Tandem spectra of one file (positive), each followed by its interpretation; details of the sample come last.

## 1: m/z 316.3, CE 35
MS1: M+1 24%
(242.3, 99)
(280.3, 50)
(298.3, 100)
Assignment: Composition C18H38NO3+; not identified further. This scan alone may not settle the call. Observed at 2039 s.

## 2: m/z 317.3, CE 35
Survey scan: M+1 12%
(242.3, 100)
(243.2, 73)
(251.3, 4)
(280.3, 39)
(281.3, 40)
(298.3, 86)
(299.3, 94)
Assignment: Best ion formula, uncertain: C18H38NO3+. The selected precursor is its M+1 isotope peak. Observed at 2036 s.

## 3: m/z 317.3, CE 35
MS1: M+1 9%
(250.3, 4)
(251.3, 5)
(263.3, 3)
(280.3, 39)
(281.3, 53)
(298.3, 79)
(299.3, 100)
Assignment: Best ion formula, uncertain: C18H38NO3+. The selected precursor is its M+1 isotope peak. Observed at 2039 s.

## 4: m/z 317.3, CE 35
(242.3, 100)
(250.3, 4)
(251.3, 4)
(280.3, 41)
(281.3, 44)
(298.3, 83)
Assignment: Best ion formula, uncertain: C18H38NO3+. The selected precursor is its M+1 isotope peak. Observed at 2038 s.

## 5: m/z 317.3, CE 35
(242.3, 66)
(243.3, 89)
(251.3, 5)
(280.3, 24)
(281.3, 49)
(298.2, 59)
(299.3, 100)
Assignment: Best ion formula, uncertain: C18H38NO3+. The selected precursor is its M+1 isotope peak. Observed at 2035 s.

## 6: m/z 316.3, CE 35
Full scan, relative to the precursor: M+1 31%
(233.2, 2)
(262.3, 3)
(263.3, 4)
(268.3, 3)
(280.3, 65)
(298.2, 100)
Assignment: Best ion formula, uncertain: C18H38NO3+. This scan alone may not settle the call. Observed at 2063 s.

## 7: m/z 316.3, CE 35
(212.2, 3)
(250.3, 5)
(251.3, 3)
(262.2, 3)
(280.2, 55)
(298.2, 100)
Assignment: Composition C18H38NO3+; not identified further. This scan alone may not settle the call. The spectrum may be mixed. Observed at 2044 s.

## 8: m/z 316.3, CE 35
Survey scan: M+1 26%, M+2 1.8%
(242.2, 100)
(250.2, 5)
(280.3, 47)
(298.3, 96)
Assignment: Composition C18H38NO3+; not identified further. This scan alone may not settle the call. Observed at 2036 s.

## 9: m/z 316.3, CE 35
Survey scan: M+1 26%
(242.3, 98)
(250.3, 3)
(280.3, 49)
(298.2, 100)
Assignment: Composition C18H38NO3+; not identified further. This scan alone may not settle the call. Observed at 2037 s.

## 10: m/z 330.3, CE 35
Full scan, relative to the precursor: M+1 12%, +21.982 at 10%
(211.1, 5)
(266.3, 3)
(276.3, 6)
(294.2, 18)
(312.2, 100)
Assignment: Best ion formula, uncertain: C18H36NO4+. This scan alone may not settle the call. Observed at 2036 s.

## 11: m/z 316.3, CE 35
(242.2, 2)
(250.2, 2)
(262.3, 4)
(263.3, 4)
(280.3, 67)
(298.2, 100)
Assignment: Best ion formula, uncertain: C18H38NO3+. This scan alone may not settle the call. The spectrum may be mixed. Observed at 2062 s.

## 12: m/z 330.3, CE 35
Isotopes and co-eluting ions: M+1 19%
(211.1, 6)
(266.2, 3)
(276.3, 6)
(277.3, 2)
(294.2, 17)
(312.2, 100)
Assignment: Best ion formula, uncertain: C18H36NO4+. This scan alone may not settle the call. Observed at 2038 s.

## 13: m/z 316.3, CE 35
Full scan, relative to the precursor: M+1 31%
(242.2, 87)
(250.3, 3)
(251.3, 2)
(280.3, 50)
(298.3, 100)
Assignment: Best ion formula, uncertain: C18H38NO3+. (p = 0.65). Observed at 2040 s.

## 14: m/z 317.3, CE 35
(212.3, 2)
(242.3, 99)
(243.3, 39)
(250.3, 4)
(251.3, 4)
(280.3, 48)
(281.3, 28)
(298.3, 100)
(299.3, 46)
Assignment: Best ion formula, uncertain: C18H38NO3+. The selected precursor is its M+1 isotope peak. Observed at 2041 s.

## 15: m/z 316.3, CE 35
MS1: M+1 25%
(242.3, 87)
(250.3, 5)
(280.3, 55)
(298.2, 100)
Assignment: Composition C18H38NO3+; not identified further. This scan alone may not settle the call. Observed at 2042 s.

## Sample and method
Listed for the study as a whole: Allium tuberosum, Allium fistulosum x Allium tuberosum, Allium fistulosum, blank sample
Instrument: LTQ-FT (Thermo Fisher Scientific)
Sample: cultivar: Nakamidori; organism: Allium fistulosum x Allium tuberosum; tissue: leaf
Title: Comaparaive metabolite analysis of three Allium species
